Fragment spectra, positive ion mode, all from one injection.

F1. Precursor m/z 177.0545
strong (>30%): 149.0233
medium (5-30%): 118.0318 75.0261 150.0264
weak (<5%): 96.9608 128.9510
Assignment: [M+H-H2O]+ of C10H10O4; probably Monoethyl phthalate, CCOC(=O)c1ccccc1C(=O)O or a near isomer. Confidence 0.88. Elutes at 443 s.
Ranked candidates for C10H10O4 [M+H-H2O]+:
Monoethyl phthalate, CCOC(=O)c1ccccc1C(=O)O 0.37
something else 0.63
Peak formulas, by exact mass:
149.0233 C8H5O3+ (loss of C2H4)

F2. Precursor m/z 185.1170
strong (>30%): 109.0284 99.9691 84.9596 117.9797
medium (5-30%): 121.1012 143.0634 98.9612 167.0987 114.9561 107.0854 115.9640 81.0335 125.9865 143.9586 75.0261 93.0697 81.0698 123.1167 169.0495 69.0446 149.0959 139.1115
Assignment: Ion formula probably C10H17O3+. A better scan would help confirm this. Much of the strong signal is not assigned to this ion. Elutes at 445 s.

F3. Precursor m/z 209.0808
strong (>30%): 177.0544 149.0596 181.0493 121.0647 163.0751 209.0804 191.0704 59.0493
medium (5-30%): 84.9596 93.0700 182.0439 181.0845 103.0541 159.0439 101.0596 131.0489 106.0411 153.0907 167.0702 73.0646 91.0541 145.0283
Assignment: Ion formula C11H13O4+; adduct and structure open. A better scan would help confirm this. Confidence 0.98. Elutes at 445 s.
Peak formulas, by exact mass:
209.0804 C11H13O4+ (precursor)
191.0704 C11H11O3+ (loss of H2O)
181.0493 C9H9O4+ (loss of C2H4)
177.0544 C10H9O3+ (loss of CH4O)
167.0702 C9H11O3+ (loss of C2H2O)
163.0751 C10H11O2+ (loss of CH2O2)
159.0439 C10H7O2+ (loss of CH6O2)
153.0907 C9H13O2+ (loss of C2O2)
149.0596 C9H9O2+ (loss of C2H4O2)
145.0283 C9H5O2+ (loss of C2H8O2)
131.0489 C9H7O+ (loss of C2H6O3)
121.0647 C8H9O+ (loss of C3H4O3)
106.0411 C7H6O+•
103.0541 C8H7+
101.0596 C5H9O2+
93.0700 C7H9+
91.0541 C7H7+
73.0646 C4H9O+
59.0493 C3H7O+

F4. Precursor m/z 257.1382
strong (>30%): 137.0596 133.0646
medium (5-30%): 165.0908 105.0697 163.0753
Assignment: [M+H]+ of C13H20O5; best candidate, uncertain: 2-[4-(3-Hydroxypropyl)-2-methoxyphenoxy]-1,3-propanediol, COc1cc(CCCO)ccc1OC(CO)CO. Likely class: Phenol ethers. Confidence 0.65. Elutes at 446 s.
Ranked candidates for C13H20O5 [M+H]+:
2-[4-(3-Hydroxypropyl)-2-methoxyphenoxy]-1,3-propanediol, COc1cc(CCCO)ccc1OC(CO)CO 0.65
something else 0.35
Peak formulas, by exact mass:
165.0908 C10H13O2+ (loss of C3H8O3)
163.0753 C10H11O2+ (loss of C3H10O3)
137.0596 C8H9O2+
133.0646 C9H9O+
105.0697 C8H9+

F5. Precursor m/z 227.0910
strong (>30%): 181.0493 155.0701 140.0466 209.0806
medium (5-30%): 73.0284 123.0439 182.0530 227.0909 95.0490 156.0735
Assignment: [M+H]+ of C11H14O5, probably COc1cc(C(=O)CCO)cc(OC)c1O. Likely class: Organooxygen compounds. Confidence 0.73. Elutes at 447 s.
Ranked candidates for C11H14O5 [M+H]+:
COc1cc(C(=O)CCO)cc(OC)c1O 0.73
something else 0.27
Peak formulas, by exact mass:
227.0909 C11H15O5+ (precursor)
209.0806 C11H13O4+ (loss of H2O)
181.0493 C9H9O4+ (loss of C2H6O)
155.0701 C8H11O3+ from *c1cc(OC)c(O)c(OC)c1
140.0466 C7H8O3+•
123.0439 C7H7O2+
95.0490 C6H7O+
73.0284 C3H5O2+

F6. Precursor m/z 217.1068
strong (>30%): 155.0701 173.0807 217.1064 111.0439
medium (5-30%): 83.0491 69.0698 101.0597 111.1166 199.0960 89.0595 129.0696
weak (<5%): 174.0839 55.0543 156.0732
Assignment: [M+H]+ of C10H16O5; best candidate, uncertain: Lactone G (AA-DEG), O=C1CCCCC(=O)OCCOCCO1. Confidence 0.61. Elutes at 447 s.
Ranked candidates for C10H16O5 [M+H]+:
Lactone G (AA-DEG), O=C1CCCCC(=O)OCCOCCO1 0.61
something else 0.39
Peak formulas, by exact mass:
217.1064 C10H17O5+ (precursor)
199.0960 C10H15O4+ (loss of H2O)
173.0807 C8H13O4+ (loss of C2H4O)
155.0701 C8H11O3+ (loss of C2H6O2)
111.1166 C8H15+
111.0439 C6H7O2+
101.0597 C5H9O2+
89.0595 C4H9O2+
83.0491 C5H7O+
69.0698 C5H9+
55.0543 C4H7+

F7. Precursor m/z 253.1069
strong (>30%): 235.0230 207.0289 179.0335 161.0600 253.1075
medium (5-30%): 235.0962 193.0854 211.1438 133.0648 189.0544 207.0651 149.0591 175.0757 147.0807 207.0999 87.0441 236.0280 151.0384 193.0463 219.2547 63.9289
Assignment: Ion formula probably C13H17O5+. Confidence 0.85. Elutes at 448 s.
Peak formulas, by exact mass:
253.1075 C13H17O5+ (precursor)
235.0962 C13H15O4+ (loss of H2O)
207.0651 C11H11O4+ (loss of C2H6O)
193.0854 C11H13O3+ (loss of C2H4O2)
189.0544 C11H9O3+ (loss of C2H8O2)
179.0335 C9H7O4+ (loss of C4H10O)
175.0757 C11H11O2+ (loss of C2H6O3)
161.0600 C10H9O2+ (loss of C3H8O3)
151.0384 C8H7O3+
149.0591 C9H9O2+
147.0807 C10H11O+
133.0648 C9H9O+
87.0441 C4H7O2+

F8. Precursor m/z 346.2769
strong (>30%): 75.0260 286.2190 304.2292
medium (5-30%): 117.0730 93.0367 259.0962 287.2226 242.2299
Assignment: Losses from the precursor: C3H6 to 304.2292. Candidate ion formulas, none certain: C19H40NO2S+ (score 0.21, explains 66%). Elutes at 448 s.

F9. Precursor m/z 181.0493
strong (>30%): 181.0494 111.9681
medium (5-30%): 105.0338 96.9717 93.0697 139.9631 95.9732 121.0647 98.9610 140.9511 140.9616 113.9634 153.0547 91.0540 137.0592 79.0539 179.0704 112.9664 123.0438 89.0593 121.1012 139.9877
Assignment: Ion formula probably C9H9O4+. May be an in-source fragment. Elutes at 450 s.

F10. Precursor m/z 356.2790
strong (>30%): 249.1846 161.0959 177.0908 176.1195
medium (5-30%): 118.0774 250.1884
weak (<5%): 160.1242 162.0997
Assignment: Ion formula probably C20H38NO4+. Confidence 0.78. Elutes at 450 s.
Peak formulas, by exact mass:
177.0908 C11H13O2+
176.1195 C12H16O+•
161.0959 C11H13O+
118.0774 C9H10+•

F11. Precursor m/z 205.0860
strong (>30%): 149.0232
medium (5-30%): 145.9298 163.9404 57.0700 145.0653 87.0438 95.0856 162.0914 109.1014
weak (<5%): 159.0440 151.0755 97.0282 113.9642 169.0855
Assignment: Ion formula probably C12H13O3+. Confidence 0.87. Elutes at 451 s.
Ranked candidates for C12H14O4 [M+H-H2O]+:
Diethyl phthalate, CCOC(=O)c1ccccc1C(=O)OCC 0.20
Monobutyl phthalate, CCCCOC(=O)c1ccccc1C(=O)O 0.05
something else 0.75
Peak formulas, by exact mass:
159.0440 C10H7O2+ (loss of C2H6O)
151.0755 C9H11O2+ (loss of C3H2O)
149.0232 C8H5O3+ (loss of C4H8)
145.0653 C10H9O+ (loss of C2H4O2)
97.0282 C5H5O2+
87.0438 C4H7O2+
57.0700 C4H9+

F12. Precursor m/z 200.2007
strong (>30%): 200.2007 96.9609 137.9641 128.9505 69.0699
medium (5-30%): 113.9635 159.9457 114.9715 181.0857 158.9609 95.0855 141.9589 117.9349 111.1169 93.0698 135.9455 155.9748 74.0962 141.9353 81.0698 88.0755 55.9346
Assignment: Ion formula probably C12H26NO+. The call may need more than this one scan. Much of the strong signal is not assigned to this ion. Elutes at 451 s.

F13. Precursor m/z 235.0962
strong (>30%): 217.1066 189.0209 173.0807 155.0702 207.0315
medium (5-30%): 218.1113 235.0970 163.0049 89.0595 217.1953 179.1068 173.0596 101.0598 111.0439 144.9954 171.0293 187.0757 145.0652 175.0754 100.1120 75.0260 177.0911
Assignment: Ion C13H15O4+, likely [M+H]+ of C13H14O4; structure open. Elutes at 453 s.

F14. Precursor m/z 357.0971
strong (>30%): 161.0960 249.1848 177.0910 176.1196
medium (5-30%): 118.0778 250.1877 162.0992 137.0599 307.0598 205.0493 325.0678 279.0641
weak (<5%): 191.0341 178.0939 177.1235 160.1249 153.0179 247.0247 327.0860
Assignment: Ion C19H17O7+, likely [M+H]+ of C19H16O7; structure open. Confidence 0.89. Elutes at 453 s.
Peak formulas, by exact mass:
327.0860 C18H15O6+ (loss of CH2O)
307.0598 C18H11O5+ (loss of CH6O2)
279.0641 C17H11O4+ (loss of C2H6O3)
205.0493 C11H9O4+
191.0341 C10H7O4+
177.0910 C11H13O2+
161.0960 C11H13O+
153.0179 C7H5O4+
137.0599 C8H9O2+
118.0778 C9H10+•

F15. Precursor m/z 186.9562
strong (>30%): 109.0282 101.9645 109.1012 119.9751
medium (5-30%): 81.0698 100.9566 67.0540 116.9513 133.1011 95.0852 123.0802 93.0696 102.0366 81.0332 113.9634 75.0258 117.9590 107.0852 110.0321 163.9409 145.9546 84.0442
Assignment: Reads as inorganic or metal-containing ion. Confidence 0.80. Elutes at 453 s.

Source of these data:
The study covers: Aspergillaceae sp., Meruliaceae sp.
Acquired on: Q Exactive Plus
Study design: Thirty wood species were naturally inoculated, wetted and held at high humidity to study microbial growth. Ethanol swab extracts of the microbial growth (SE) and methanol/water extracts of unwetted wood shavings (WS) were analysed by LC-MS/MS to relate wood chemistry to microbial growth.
Material: unwetted wood shavings
Extract: 50/50 methanol/water
Study: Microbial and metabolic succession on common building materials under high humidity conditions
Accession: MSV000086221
